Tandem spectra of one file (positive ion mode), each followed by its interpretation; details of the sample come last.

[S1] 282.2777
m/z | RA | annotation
95.0854 | 9 | C7H11+ (loss of C11H25NO)
97.1010 | 17 | C7H13+ (loss of C11H23NO)
100.0755 | 7 | C5H10NO+ (loss of C13H26)
109.1009 | 10 | C8H13+ (loss of C10H23NO)
111.0802 | 6 | C7H11O+ (loss of C11H25N)
111.1167 | 11 | C8H15+ (loss of C10H21NO)
114.0911 | 12 | C6H12NO+ (loss of C12H24)
121.1009 | 9 | C9H13+ (loss of C9H23NO)
125.0958 | 5 | C8H13O+ (loss of C10H23N)
128.1067 | 10 | C7H14NO+ (loss of C11H22)
135.1165 | 12 | C10H15+ (loss of C8H21NO)
142.1222 | 6 | C8H16NO+ (loss of C10H20)
149.1321 | 11 | C11H17+ (loss of C7H19NO)
156.1379 | 5 | C9H18NO+ (loss of C9H18)
163.1476 | 8 | 
247.2413 | 36 | C18H31+ (loss of H2O + NH3)
265.2519 | 34 | C18H33O+ (loss of NH3)
282.2785 | 100 | C18H36NO+ precursor
Interpretation: A weak lead: FA 18:1 amide, C18H35NO, [M+H]+. Estimated probability 0.53. Elutes at 66.6 min.

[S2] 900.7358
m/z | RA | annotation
184.0652 | 11 | 
275.0295 | 9 | 
303.3431 | 5 | 
340.2594 | 15 | C16H39NO4P+
423.3018 | 5 | 
579.5467 | 6 | 
619.0471 | 4 | 
624.6397 | 8 | 
625.5997 | 17 | 
626.5034 | 100 | 
627.5582 | 50 | 
628.4882 | 11 | C32H71NO8P+
715.6168 | 6 | 
760.5872 | 6 | C42H83NO8P+ (loss of C10H20)
828.9464 | 4 | 
881.8070 | 9 | 
882.7701 | 7 | 
885.6135 | 6 | 
Interpretation: A weak lead: PC 44:1, C52H102NO8P, [M+H]+. A better scan would help confirm this. Estimated probability 0.69. Elutes at 66.5 min.

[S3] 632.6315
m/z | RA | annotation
264.2401 | 74 | 
282.2350 | 7 | 
292.2756 | 3 | 
368.3837 | 6 | 
602.6564 | 16 | 
614.6006 | 100 | C42H78O2+•
615.3159 | 3 | 
632.6356 | 4 | C42H82NO2+ precursor
Interpretation: Likely the lipid Cer 42:1;O2 (C42H83NO3, [M+H-H2O]+). A better scan would help confirm this. Estimated probability 0.77. Elutes at 65.6 min.

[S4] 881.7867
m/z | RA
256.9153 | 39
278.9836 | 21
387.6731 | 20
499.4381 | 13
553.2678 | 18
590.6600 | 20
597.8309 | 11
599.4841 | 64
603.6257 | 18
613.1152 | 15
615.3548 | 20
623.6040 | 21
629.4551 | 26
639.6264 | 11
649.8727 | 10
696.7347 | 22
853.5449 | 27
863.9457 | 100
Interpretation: Best ion formula, uncertain: C53H105N2O7+. Another ion of the same compound would help confirm this. Elutes at 66.5 min.

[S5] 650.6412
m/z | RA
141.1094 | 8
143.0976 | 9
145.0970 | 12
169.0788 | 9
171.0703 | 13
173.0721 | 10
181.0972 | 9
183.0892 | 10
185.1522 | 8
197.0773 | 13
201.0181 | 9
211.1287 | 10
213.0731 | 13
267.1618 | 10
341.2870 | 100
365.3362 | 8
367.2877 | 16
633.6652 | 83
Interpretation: Best ion formula, uncertain: C42H84NO3+. A better scan would help confirm this. Some main peaks are unassigned, so the spectrum may be mixed. Elutes at 65.7 min.

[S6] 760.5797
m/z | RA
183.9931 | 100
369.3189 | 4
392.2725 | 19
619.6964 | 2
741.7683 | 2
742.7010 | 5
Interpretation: Best ion formula, uncertain: C42H83NO8P+. A better scan would help confirm this. Elutes at 65.6 min.

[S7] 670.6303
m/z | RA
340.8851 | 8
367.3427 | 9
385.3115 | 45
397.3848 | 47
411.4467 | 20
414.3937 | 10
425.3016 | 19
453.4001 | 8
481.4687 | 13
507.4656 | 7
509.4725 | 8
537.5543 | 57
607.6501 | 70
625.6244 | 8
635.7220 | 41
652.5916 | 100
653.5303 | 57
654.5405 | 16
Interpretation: Best ion formula, uncertain: C41H84NO5+. A better scan would help confirm this. Some main peaks are unassigned, so the spectrum may be mixed. Elutes at 65.3 min.

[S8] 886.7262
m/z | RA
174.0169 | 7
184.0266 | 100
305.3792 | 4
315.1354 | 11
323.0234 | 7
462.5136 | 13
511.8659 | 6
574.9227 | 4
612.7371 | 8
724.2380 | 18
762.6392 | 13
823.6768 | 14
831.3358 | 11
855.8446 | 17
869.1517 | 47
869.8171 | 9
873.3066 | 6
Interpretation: Best ion formula, uncertain: C51H101NO8P+. A better scan would help confirm this. Elutes at 65.8 min.

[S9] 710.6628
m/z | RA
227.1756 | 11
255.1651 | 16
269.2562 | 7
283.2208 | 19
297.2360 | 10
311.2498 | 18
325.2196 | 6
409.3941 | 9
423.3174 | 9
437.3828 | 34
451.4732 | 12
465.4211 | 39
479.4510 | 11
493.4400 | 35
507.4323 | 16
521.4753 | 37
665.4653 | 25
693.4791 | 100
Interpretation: Best ion formula, uncertain: C44H88NO5+. Some main peaks are unassigned, so the spectrum may be mixed. Elutes at 65.4 min.

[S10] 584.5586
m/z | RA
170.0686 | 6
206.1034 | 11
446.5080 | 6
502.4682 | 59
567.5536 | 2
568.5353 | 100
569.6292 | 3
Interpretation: Best ion formula, uncertain: C36H74NO4+. A better scan would help confirm this. Elutes at 66.6 min.

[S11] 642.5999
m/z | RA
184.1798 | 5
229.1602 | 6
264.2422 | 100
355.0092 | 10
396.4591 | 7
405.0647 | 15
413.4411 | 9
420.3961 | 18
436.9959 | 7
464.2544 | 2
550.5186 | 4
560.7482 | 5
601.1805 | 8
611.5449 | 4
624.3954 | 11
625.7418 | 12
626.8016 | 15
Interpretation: Best ion formula, uncertain: C39H80NO5+. A better scan would help confirm this. Elutes at 65.2 min.

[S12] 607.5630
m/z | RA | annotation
95.0854 | 100 | C7H11+
96.0887 | 22 | 
97.1010 | 56 | C7H13+
98.1044 | 11 | 
109.1010 | 71 | C8H13+
110.1043 | 18 | 
111.1167 | 30 | C8H15+
112.1200 | 7 | 
123.1166 | 41 | C9H15+
124.1198 | 10 | 
125.1323 | 7 | C9H17+
137.1321 | 17 | C10H17+
138.1353 | 7 | 
151.1477 | 7 | C11H19+
249.2568 | 7 | C18H33+
267.2675 | 23 | C18H35O+
268.2711 | 17 | 
607.5645 | 8 | C39H75O4+ precursor
Interpretation: Ion formula C39H75O4+; adduct and structure open. Class: Glycerolipids. Estimated probability 1.00. Elutes at 65.2 min.

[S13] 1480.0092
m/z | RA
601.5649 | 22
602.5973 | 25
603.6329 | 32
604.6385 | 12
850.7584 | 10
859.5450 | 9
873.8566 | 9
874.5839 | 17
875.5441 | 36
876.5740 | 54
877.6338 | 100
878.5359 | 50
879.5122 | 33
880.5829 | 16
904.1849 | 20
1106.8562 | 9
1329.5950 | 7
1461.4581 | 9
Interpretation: Best ion formula, uncertain: C81H148NaO17P2+. The selected precursor is its M+2 isotope peak. Elutes at 66.3 min.

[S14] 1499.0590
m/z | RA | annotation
95.0853 | 8 | C7H11+
121.1011 | 5 | C9H13+
135.1163 | 7 | C10H15+
256.9577 | 13 | 
265.2527 | 5 | C18H33O+
274.9686 | 100 | 
275.9730 | 4 | 
278.9410 | 12 | 
296.9489 | 7 | 
339.2850 | 5 | 
575.4988 | 5 | 
576.5039 | 4 | 
601.5115 | 6 | 
625.5248 | 4 | 
626.5159 | 4 | 
1263.0728 | 4 | 
1297.9438 | 7 | 
1403.3749 | 4 | 
Interpretation: Best ion formula, uncertain: C83H154NO17P2+. A better scan would help confirm this. Estimated probability 0.72. Elutes at 66.6 min.

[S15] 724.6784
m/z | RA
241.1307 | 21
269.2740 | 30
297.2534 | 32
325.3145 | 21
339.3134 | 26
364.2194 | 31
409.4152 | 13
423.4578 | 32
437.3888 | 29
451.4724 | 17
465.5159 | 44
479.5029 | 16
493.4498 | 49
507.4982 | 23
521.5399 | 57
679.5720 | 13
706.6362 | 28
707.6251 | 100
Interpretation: Best ion formula, uncertain: C45H90NO5+. A better scan would help confirm this. Elutes at 66.2 min.

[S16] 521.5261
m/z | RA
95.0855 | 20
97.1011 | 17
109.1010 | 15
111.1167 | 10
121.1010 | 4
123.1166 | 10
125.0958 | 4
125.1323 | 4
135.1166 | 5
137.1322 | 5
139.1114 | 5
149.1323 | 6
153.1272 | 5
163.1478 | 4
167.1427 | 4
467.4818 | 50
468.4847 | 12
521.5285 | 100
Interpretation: Reads as inorganic or metal-containing ion. A better scan would help confirm this. Estimated probability 0.78. Elutes at 66.7 min.

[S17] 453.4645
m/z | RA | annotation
95.0853 | 51 | C7H11+
97.0646 | 27 | C6H9O+
97.1010 | 63 | C7H13+
103.0751 | 84 | C5H11O2+
107.0854 | 25 | C8H11+
109.1009 | 36 | C8H13+
111.0802 | 24 | C7H11O+
117.0907 | 37 | C6H13O2+
121.1009 | 42 | C9H13+
125.0957 | 38 | C8H13O+
135.1165 | 54 | C10H15+
139.1113 | 42 | C9H15O+
149.1321 | 47 | C11H17+
153.1269 | 36 | C10H17O+
163.1476 | 35 | C12H19+
167.1426 | 27 | C11H19O+
201.1842 | 24 | C12H25O2+
453.4655 | 100 | C30H61O2+ precursor
Interpretation: [M+H]+ of C30H60O2; a weak lead is methyl nonacosanoate, CCCCCCCCCCCCCCCCCCCCCCCCCCCCC(=O)OC or something close to it. Class: Fatty Acyls. Estimated probability 0.51. Elutes at 65.9 min.
Candidates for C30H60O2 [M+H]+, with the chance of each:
methyl nonacosanoate, CCCCCCCCCCCCCCCCCCCCCCCCCCCCC(=O)OC 37%
ethyl octacosanoate, CCCCCCCCCCCCCCCCCCCCCCCCCCCC(=O)OCC 6%
Octyl docosanoate, CCCCCCCCCCCCCCCCCCCCCC(=O)OCCCCCCCC 4%
none of these 53%

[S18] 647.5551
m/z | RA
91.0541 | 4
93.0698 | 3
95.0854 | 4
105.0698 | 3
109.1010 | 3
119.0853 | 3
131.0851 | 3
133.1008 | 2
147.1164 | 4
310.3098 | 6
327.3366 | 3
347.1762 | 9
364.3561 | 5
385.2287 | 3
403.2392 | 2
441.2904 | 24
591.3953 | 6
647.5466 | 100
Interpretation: By mass alone: 147.1164 C11H15+, 133.1008 C10H13+, 131.0851 C10H11+, 119.0853 C9H11+, 109.1010 C8H13+, 105.0698 C8H9+, 95.0854 C7H11+, 93.0698 C7H9+, 91.0541 C7H7+. Often a marker: 91.0541 (benzyl or tropylium); isomers are possible. Elutes at 65.3 min.

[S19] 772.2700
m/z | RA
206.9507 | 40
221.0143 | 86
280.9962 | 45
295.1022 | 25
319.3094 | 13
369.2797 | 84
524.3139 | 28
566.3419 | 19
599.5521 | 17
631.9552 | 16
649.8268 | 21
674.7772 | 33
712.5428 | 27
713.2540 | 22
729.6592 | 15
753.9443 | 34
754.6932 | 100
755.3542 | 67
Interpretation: Reads as siloxane background ion. A better scan would help confirm this. Estimated probability 0.93. Elutes at 65.6 min.

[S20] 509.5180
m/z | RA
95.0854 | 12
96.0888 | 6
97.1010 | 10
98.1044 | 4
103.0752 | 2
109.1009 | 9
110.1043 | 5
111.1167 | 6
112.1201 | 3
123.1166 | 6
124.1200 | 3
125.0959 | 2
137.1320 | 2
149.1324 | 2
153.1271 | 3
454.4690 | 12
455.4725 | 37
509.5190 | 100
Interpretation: By mass alone: 153.1271 C10H17O+, 149.1324 C11H17+, 137.1320 C10H17+, 125.0959 C8H13O+, 123.1166 C9H15+, 111.1167 C8H15+, 109.1009 C8H13+, 103.0752 C5H11O2+, 97.1010 C7H13+, 95.0854 C7H11+. Elutes at 65.9 min.

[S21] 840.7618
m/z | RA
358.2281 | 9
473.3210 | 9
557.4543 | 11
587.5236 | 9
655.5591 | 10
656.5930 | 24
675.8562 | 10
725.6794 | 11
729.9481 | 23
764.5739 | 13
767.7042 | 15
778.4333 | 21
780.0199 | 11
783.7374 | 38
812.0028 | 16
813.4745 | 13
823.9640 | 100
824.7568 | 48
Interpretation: Best ion formula, uncertain: C51H102NO7+. A better scan would help confirm this. Some main peaks are unassigned, so the spectrum may be mixed. Elutes at 66.6 min.

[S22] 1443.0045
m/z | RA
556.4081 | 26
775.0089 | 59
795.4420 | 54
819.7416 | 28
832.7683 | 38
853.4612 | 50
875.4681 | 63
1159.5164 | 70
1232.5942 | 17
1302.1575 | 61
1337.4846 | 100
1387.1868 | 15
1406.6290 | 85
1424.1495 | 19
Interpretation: Best ion formula, uncertain: C79H146NO17P2+. A better scan would help confirm this. Some main peaks are unassigned, so the spectrum may be mixed. Elutes at 65.8 min.

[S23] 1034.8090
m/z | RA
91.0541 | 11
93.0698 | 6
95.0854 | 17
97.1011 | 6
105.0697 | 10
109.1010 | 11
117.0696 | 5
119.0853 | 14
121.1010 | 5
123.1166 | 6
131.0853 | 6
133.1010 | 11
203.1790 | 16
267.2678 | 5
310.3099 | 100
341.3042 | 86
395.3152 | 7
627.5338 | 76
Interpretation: By mass alone: 133.1010 C10H13+, 131.0853 C10H11+, 123.1166 C9H15+, 121.1010 C9H13+, 119.0853 C9H11+, 117.0696 C9H9+, 109.1010 C8H13+, 105.0697 C8H9+, 97.1011 C7H13+, 95.0854 C7H11+, 93.0698 C7H9+, 91.0541 C7H7+. Elutes at 66.1 min.

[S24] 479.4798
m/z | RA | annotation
95.0854 | 40 | C7H11+
97.1011 | 36 | C7H13+
109.1010 | 30 | C8H13+
111.1166 | 15 | C8H15+
121.1009 | 7 | C9H13+
123.1166 | 15 | C9H15+
125.0957 | 6 | C8H13O+
125.1324 | 6 | C9H17+
135.1170 | 8 | C10H15+
137.1322 | 10 | C10H17+
139.1114 | 10 | C9H15O+
149.1320 | 9 | C11H17+
153.1275 | 7 | C10H17O+
163.1481 | 6 | C12H19+
167.1428 | 5 | C11H19O+
423.2063 | 10 | 
425.4341 | 72 | C28H57O2+ (loss of C4H6)
479.4812 | 100 | C32H63O2+ precursor
Interpretation: Best ion formula, uncertain: C32H63O2+. Estimated probability 0.58. Elutes at 65.6 min.

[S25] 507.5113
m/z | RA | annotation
95.0854 | 16 | C7H11+
97.1011 | 13 | C7H13+
103.0752 | 3 | C5H11O2+
109.1010 | 12 | C8H13+
111.1167 | 8 | C8H15+
121.1010 | 3 | C9H13+
123.1166 | 8 | C9H15+
125.0957 | 3 | C8H13O+
135.1165 | 5 | C10H15+
137.1321 | 4 | C10H17+
139.1114 | 5 | C9H15O+
149.1322 | 5 | C11H17+
153.1270 | 5 | C10H17O+
163.1477 | 3 | C12H19+
167.1427 | 4 | C11H19O+
433.4405 | 3 | C30H57O+ (loss of C4H10O)
453.4658 | 46 | C30H61O2+ (loss of C4H6)
507.5124 | 100 | C34H67O2+ precursor
Interpretation: Best ion formula, uncertain: C34H67O2+. Estimated probability 0.52. Elutes at 65.9 min.

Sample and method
Source: Mus musculus
MS platform: LTQ Orbitrap Velos
Method: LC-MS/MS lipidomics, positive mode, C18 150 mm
Extract: MPLEx chloroform/methanol, lipid phase
Strain: C57BL/6J
Time: 1 days
Treatment: wild-type West Nile virus
Material: brain cortex
Study: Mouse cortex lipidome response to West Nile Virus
